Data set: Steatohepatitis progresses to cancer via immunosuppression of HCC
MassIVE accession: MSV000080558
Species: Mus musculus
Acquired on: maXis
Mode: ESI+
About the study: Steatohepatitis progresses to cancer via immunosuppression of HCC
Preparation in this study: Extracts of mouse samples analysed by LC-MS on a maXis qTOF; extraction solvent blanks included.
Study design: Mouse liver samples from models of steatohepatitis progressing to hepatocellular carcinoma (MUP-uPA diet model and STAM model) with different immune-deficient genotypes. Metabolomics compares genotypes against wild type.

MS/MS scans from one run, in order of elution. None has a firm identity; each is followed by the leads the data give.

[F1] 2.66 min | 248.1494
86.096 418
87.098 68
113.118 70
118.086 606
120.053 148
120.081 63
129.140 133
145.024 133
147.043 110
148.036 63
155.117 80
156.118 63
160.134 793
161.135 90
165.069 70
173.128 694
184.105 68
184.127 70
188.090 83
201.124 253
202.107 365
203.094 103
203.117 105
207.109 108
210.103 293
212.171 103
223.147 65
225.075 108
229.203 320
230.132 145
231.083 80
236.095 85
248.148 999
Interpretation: Ion formula probably C11H22NO5+. This scan alone may not settle the call.

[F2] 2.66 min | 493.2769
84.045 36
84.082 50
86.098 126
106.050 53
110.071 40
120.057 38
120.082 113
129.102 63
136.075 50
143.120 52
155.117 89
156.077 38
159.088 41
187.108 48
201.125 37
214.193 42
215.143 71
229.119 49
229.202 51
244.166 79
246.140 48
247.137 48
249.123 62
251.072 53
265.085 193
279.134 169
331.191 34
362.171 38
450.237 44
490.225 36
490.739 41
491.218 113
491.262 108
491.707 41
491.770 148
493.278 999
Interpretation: Small ions: 106.050 C3H8NO3+, 84.045 C4H6NO+. Often a marker: 84.045 (glutamate or glutamine fragment); isomers are possible. No formula scored well. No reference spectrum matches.

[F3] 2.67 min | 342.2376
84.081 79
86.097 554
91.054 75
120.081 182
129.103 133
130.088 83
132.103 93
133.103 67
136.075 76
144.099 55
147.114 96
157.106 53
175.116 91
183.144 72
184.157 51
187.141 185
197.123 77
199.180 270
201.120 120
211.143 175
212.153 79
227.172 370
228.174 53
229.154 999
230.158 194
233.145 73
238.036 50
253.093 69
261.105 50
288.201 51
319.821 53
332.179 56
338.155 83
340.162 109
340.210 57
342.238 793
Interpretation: Composition C17H32N3O4+; not identified further. This scan alone may not settle the call.

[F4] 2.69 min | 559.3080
86.098 210
101.072 86
120.084 86
129.104 116
136.076 116 C8H10NO+
141.102 106 C7H13N2O+
143.119 77
159.088 86
171.113 101 C8H15N2O2+
175.119 121 C6H15N4O2+
183.112 93 C9H15N2O2+
199.106 76 C7H13N5O2+•
200.137 315
201.085 84 C6H11N5O3+•
201.122 403
202.128 80
209.092 76 C10H13N2O3+
213.124 111 C10H17N2O3+
214.157 104
215.136 145
228.134 161 C10H18N3O3+
229.157 88 C14H19N3+•
242.152 125
243.131 133 C6H19N4O6+
331.193 96 C9H27N6O7+
332.179 188
341.218 265
357.176 174 C15H25N4O6+
443.297 164
470.263 237
471.259 162 C22H37N3O8+•
556.283 143
557.287 164
557.318 149
557.798 85
559.307 999 precursor
Interpretation: Likely formula C24H42N6O9 ([M+H]+, ion C24H43N6O9+). This scan alone may not settle the call.

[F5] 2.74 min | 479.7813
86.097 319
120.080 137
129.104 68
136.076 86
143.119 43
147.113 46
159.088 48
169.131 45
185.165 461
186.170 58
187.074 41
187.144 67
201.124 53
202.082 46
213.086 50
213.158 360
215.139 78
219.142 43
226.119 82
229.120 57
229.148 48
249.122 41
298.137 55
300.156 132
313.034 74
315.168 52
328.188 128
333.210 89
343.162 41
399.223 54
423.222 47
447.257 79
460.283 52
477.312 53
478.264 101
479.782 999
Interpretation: Small ions: 147.113 C6H15N2O2+, 136.076 C8H10NO+, 120.080 C8H10N+, 86.097 C5H12N+. Often a marker: 136.076 (tyrosine immonium), 120.080 (phenylalanine immonium), 86.097 (leucine or isoleucine immonium); isomers are possible. No formula scored well. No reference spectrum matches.

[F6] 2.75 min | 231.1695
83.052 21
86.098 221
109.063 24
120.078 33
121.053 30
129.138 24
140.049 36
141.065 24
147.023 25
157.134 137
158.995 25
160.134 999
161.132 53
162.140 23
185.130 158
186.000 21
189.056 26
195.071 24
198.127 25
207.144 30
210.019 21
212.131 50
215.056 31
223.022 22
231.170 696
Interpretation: Composition C11H23N2O3+; not identified further. This scan alone may not settle the call.

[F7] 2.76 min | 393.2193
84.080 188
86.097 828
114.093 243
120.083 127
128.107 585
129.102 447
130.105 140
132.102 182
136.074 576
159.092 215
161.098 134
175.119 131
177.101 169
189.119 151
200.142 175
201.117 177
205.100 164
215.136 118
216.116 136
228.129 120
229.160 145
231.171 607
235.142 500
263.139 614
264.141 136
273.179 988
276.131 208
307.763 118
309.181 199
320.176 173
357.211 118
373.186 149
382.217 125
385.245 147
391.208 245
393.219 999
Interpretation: Small ions: 132.102 C6H14NO2+, 128.107 C7H14NO+, 84.080 C5H10N+. Often a marker: 84.080 (lysine or pipecolate immonium); isomers are possible. No formula scored well. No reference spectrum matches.

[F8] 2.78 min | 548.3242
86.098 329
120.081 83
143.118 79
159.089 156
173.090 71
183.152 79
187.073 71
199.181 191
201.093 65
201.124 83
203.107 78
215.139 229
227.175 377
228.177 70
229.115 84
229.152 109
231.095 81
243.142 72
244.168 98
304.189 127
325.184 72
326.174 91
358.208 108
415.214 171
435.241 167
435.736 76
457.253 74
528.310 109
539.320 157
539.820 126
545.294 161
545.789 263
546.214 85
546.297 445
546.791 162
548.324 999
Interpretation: Ion formula probably C27H50NO8S+. The call may need more than this one scan. Some main peaks are unassigned, so the spectrum may be mixed.

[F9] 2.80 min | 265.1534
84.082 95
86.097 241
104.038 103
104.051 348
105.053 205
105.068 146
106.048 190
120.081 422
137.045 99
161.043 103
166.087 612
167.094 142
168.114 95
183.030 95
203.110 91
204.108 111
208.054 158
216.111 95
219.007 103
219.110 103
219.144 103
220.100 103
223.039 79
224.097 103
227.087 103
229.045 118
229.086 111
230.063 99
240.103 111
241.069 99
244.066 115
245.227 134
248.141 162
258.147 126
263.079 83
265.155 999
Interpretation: Ion formula probably C14H21N2O3+. This scan alone may not settle the call.

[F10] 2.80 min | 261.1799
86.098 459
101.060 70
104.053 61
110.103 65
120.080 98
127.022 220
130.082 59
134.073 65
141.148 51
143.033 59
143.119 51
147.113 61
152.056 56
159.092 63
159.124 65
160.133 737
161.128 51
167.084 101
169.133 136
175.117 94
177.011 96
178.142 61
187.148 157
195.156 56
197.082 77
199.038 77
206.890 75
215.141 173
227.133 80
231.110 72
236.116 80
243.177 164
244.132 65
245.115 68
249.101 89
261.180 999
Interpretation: Ion formula probably C12H25N2O4+.

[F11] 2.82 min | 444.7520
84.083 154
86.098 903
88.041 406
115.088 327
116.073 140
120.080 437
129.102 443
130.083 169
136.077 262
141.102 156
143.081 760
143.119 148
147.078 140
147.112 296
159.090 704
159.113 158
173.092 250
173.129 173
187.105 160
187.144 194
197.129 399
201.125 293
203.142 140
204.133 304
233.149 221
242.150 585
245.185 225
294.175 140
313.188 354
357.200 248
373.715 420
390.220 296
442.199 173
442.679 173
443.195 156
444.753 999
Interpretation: Small ions: 173.092 C7H13N2O3+, 159.090 C10H11N2+, 147.112 C6H15N2O2+, 143.081 C6H11N2O2+, 141.102 C7H13N2O+, 129.102 C6H13N2O+, 120.080 C8H10N+. Often a marker: 159.090 (tryptophan immonium), 120.080 (phenylalanine immonium); isomers are possible. No formula scored well. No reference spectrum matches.

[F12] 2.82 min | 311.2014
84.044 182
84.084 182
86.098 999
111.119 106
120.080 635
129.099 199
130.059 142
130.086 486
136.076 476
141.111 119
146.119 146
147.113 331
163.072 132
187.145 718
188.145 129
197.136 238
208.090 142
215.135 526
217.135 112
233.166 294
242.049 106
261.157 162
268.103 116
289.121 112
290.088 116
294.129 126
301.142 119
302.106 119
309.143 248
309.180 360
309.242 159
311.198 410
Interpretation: Small ions: 120.080 C8H10N+, 84.044 C4H6NO+. Often a marker: 120.080 (phenylalanine immonium), 84.044 (glutamate or glutamine fragment); isomers are possible. No formula scored well. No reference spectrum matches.

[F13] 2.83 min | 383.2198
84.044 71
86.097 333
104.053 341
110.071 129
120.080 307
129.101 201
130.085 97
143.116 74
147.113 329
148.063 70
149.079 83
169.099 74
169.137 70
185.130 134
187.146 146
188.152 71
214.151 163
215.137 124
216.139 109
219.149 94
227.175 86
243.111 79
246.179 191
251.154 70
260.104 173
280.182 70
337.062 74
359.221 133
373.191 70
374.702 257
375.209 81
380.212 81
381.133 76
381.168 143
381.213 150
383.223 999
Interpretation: Small ions: 120.080 C8H10N+, 84.044 C4H6NO+. Often a marker: 120.080 (phenylalanine immonium), 84.044 (glutamate or glutamine fragment); isomers are possible. No formula scored well. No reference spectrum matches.

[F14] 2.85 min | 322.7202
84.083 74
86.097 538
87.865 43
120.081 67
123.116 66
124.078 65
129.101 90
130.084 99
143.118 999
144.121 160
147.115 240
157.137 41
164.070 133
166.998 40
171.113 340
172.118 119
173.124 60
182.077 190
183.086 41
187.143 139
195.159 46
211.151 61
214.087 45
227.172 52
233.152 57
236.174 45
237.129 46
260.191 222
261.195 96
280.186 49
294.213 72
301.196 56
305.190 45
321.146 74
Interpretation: Small ions: 120.081 C8H10N+, 86.097 C5H12N+. Often a marker: 86.097 (leucine or isoleucine immonium); isomers are possible. No formula scored well. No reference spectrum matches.

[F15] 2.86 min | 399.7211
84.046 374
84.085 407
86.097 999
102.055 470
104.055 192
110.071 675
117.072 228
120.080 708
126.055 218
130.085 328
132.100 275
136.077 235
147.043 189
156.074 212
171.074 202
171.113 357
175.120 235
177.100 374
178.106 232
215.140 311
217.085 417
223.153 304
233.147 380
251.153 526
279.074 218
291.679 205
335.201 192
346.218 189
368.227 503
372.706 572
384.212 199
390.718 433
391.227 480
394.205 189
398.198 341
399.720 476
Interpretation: Small ions: 120.080 C8H10N+, 110.071 C5H8N3+, 102.055 C4H8NO2+, 86.097 C5H12N+. Often a marker: 120.080 (phenylalanine immonium), 110.071 (histidine immonium), 86.097 (leucine or isoleucine immonium); isomers are possible. No formula scored well. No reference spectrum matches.

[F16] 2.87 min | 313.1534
86.097 43
103.053 37
120.080 999 C8H10N+
121.084 108
166.088 71
269.081 35
313.153 320 precursor
Interpretation: [M+H]+ of C18H20N2O3; a weak lead is Phe-Phe, NC(Cc1ccccc1)C(=O)NC(Cc1ccccc1)C(=O)O or something close to it. Class: Carboxylic acids and derivatives. This scan alone may not settle the call.
Possible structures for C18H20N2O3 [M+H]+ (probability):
0.52 Phe-Phe, NC(Cc1ccccc1)C(=O)NC(Cc1ccccc1)C(=O)O
0.48 none of these
